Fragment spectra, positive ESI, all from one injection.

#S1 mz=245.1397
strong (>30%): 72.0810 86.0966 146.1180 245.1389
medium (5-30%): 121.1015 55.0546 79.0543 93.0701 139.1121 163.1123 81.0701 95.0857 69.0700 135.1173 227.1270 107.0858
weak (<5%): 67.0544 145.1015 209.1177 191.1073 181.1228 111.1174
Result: Ranked ion formulas (unconfirmed): C13H17N4O+ 0.67. If right, neutral C13H16N4O, [M+H]+. If C13H17N4O+: fragments: 86.0966 C5H12N+, 72.0810 C4H10N+. tR 253 s.

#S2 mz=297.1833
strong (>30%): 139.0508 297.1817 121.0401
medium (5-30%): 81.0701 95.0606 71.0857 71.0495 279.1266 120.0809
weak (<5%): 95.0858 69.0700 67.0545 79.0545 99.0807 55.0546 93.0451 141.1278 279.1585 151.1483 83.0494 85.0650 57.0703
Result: Best ion formula, uncertain: C15H25N2O4+. This ion alone may not settle the call. tR 254 s.

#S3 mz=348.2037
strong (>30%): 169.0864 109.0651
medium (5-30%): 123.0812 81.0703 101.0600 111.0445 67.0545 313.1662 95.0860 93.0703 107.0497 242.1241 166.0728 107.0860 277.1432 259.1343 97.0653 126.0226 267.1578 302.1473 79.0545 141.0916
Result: Fragments: 169.0864 C9H13O3+, 123.0812 C8H11O+, 109.0651 C7H9O+. Likely formula C16H26O7 ([M+NH4]+, ion C16H30NO7+). tR 255 s.

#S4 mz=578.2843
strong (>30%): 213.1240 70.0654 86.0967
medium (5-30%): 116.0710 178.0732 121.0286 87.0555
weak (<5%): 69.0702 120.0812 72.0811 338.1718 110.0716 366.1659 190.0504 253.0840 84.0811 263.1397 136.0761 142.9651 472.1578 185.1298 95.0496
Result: Fragments: 213.1240 C10H17N2O3+, 178.0732 C7H8N5O+, 121.0286 C7H5O2+, 116.0710 C5H10NO2+, 86.0967 C5H12N+, 70.0654 C4H8N+. Best ion formula, uncertain: C27H40N5O9+. tR 256 s.

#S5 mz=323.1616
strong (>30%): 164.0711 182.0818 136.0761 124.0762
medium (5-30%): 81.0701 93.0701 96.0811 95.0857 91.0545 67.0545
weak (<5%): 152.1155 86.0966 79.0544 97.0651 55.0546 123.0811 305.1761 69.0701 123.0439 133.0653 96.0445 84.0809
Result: Best ion formula, uncertain: C16H23N2O5+. This scan alone may not settle the call. tR 256 s.

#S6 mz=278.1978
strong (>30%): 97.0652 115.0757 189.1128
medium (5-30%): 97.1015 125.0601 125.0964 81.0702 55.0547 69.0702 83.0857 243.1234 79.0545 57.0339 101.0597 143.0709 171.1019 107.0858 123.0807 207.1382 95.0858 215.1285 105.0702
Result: Peaks explained: 189.1128 C9H17O4+, 115.0757 C6H11O2+, 97.0652 C6H9O+. Likely formula C13H24O5 ([M+NH4]+, ion C13H28NO5+). tR 256 s.
Possible structures for C13H24O5 [M+NH4]+ (probability): 9-(4-hydroxybutoxy)-9-oxononanoic acid, O=C(O)CCCCCCCC(=O)OCCCCO: 0.15; other: 0.85

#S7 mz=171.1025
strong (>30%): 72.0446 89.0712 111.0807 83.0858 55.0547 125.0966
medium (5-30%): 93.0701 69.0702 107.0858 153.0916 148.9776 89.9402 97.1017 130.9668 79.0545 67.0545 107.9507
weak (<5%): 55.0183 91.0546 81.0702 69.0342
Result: Assigned ions: 125.0966 C8H13O+, 111.0807 C7H11O+, 93.0701 C7H9+, 83.0858 C6H11+, 69.0702 C5H9+, 55.0547 C4H7+. Likely formula C9H14O3 ([M+H]+, ion C9H15O3+). tR 257 s.

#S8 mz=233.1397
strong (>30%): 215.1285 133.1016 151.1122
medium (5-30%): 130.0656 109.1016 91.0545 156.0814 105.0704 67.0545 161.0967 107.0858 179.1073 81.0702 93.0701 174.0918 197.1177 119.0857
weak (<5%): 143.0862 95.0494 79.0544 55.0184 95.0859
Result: Likely formula C11H20O5 ([M+H]+, ion C11H21O5+). This scan alone may not settle the call. tR 258 s.
Possible structures for C11H20O5 [M+H]+ (probability): 3-hydroxyundecanedioic acid, O=C(O)CCCCCCCC(O)CC(=O)O: 0.41; other: 0.59

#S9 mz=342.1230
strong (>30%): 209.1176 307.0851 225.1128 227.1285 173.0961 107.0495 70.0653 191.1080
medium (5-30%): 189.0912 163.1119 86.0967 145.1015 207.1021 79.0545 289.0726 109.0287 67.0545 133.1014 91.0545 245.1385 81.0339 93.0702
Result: Fragment formulas: 307.0851 C12H19O7S+, 173.0961 C12H13O+. Best ion formula, uncertain: C12H24NO8S+. tR 258 s.

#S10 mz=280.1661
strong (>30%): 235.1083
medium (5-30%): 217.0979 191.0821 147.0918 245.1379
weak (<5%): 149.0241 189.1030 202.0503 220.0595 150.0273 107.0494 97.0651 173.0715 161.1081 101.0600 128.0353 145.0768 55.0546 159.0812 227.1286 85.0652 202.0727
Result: Best ion formula, uncertain: C14H22N3O3+. This scan alone may not settle the call. tR 258 s.

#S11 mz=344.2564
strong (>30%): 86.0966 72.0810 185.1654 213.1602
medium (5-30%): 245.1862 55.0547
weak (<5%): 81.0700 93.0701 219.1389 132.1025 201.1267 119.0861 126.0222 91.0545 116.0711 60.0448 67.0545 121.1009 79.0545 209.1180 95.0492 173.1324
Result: Main product ions: 213.1602 C11H21N2O2+, 185.1654 C10H21N2O+, 86.0966 C5H12N+, 72.0810 C4H10N+. Tentatively Val-Leu-Ile, CCC(C)C(NC(=O)C(CC(C)C)NC(=O)C(N)C(C)C)C(=O)O or a related isomer (C17H33N3O4, [M+H]+). Likely class: Polypeptides. tR 259 s.
Possible structures for C17H33N3O4 [M+H]+ (probability): Val-Ile-Ile, CCC(C)C(NC(=O)C(NC(=O)C(N)C(C)C)C(C)CC)C(=O)O: 0.06; Val-Ile-Leu, CCC(C)C(NC(=O)C(N)C(C)C)C(=O)NC(CC(C)C)C(=O)O: 0.04; Val-Leu-Ile, CCC(C)C(NC(=O)C(CC(C)C)NC(=O)C(N)C(C)C)C(=O)O: 0.03; other: 0.87

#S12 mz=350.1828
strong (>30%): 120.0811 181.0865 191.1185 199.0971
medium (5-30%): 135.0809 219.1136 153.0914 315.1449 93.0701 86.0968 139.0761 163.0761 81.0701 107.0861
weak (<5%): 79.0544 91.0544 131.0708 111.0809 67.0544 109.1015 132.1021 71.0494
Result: Losses from the precursor: H2O + NH3 to 315.1449. By mass alone: 120.0811 C8H10N+, 107.0861 C8H11+, 93.0701 C7H9+, 86.0968 C5H12N+, 81.0701 C6H9+. Commonly read as 120.0811 (phenylalanine immonium), though other structures fit. tR 259 s.

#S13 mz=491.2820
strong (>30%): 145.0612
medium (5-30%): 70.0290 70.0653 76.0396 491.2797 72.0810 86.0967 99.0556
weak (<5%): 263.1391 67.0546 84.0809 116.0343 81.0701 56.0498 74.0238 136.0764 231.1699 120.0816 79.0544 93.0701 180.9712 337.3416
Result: By mass alone: 99.0556 C4H7N2O+, 86.0967 C5H12N+, 76.0396 C2H6NO2+, 72.0810 C4H10N+, 70.0653 C4H8N+, 70.0290 C3H4NO+. tR 259 s.

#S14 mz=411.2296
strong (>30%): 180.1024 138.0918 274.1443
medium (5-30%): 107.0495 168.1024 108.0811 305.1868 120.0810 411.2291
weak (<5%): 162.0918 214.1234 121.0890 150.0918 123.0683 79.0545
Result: Main product ions: 274.1443 C16H20NO3+, 180.1024 C10H14NO2+, 168.1024 C9H14NO2+, 138.0918 C8H12NO+, 108.0811 C7H10N+, 107.0495 C7H7O+. Likely formula C24H30N2O4 ([M+H]+, ion C24H31N2O4+). tR 260 s.

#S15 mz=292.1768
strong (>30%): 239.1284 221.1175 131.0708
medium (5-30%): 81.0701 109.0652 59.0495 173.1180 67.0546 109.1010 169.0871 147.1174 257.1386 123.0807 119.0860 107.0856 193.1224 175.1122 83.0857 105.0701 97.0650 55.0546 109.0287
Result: Likely formula C13H22O6 ([M+NH4]+, ion C13H26NO6+). This scan alone may not settle the call. tR 260 s.

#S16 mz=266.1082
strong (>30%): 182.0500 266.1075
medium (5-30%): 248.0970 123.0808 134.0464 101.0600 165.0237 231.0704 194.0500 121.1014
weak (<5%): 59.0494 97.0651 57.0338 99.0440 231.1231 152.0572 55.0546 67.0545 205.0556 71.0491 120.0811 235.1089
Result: Likely CSc1nc(NCC=C(C)CO)c2[nH]cnc2n1 (C11H15N5OS, [M+H]+). Likely class: Imidazopyrimidines. tR 260 s.
Possible structures for C11H15N5OS [M+H]+ (probability): CSc1nc(NCC=C(C)CO)c2[nH]cnc2n1: 0.73; CSc1nc(NC(O)C=C(C)C)c2[nH]cnc2n1: 0.03; other: 0.24

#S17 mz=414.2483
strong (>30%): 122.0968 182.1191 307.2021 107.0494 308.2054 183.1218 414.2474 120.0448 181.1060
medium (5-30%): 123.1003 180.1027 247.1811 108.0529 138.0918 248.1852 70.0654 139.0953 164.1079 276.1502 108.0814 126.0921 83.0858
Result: By mass alone: 122.0968 C8H12N+, 108.0814 C7H10N+, 83.0858 C6H11+, 70.0654 C4H8N+. Commonly read as 70.0654 (proline immonium), though other structures fit. tR 260 s.

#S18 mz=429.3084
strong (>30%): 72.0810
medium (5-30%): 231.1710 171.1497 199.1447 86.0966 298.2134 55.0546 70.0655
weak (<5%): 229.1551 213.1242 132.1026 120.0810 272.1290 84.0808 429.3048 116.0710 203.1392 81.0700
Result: Likely formula C21H40N4O5 ([M+H]+, ion C21H41N4O5+). Likely class: Polypeptides. This scan alone may not settle the call. tR 261 s.

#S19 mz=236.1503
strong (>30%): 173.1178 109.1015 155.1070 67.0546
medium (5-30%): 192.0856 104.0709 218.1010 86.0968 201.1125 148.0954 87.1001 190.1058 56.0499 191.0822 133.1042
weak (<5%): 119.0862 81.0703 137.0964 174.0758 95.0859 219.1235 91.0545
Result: Composition C10H22NO5+; not identified further. This scan alone may not settle the call. tR 261 s.

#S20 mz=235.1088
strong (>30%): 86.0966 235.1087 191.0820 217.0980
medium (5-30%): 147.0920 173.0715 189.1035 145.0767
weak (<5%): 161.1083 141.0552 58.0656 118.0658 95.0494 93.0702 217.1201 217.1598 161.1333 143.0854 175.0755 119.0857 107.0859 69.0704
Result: Composition C12H15N2O3+; not identified further. This scan alone may not settle the call. tR 262 s.

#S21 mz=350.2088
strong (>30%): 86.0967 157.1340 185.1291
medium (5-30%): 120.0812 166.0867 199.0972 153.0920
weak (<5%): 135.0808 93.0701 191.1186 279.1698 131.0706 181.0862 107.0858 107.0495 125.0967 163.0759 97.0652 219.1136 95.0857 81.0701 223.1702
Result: Fragments: 199.0972 C10H15O4+, 185.1291 C9H17N2O2+, 166.0867 C9H12NO2+, 157.1340 C8H17N2O+, 120.0812 C8H10N+, 86.0967 C5H12N+. [M+H]+ of C18H27N3O4; probably Ile-Ala-Phe, CCC(C)C(N)C(=O)NC(C)C(=O)NC(Cc1ccccc1)C(=O)O or a near isomer. Likely class: Polypeptides. tR 263 s.
Possible structures for C18H27N3O4 [M+H]+ (probability): Ile-Ala-Phe, CCC(C)C(N)C(=O)NC(C)C(=O)NC(Cc1ccccc1)C(=O)O: 0.71; Leu-Ala-Phe, CC(C)CC(N)C(=O)NC(C)C(=O)NC(Cc1ccccc1)C(=O)O: 0.06; other: 0.23

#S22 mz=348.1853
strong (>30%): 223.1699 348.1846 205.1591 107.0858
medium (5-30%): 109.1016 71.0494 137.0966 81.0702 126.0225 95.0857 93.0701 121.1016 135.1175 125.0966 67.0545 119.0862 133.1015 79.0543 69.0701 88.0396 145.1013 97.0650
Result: Peaks explained: 223.1699 C14H23O2+, 205.1591 C14H21O+, 137.0966 C9H13O+, 109.1016 C8H13+, 107.0858 C8H11+, 71.0494 C4H7O+. Likely formula C16H29NO5S ([M+H]+, ion C16H30NO5S+). tR 264 s.

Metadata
Organism or sample type: Mus musculus
Instrument: Q Exactive
Study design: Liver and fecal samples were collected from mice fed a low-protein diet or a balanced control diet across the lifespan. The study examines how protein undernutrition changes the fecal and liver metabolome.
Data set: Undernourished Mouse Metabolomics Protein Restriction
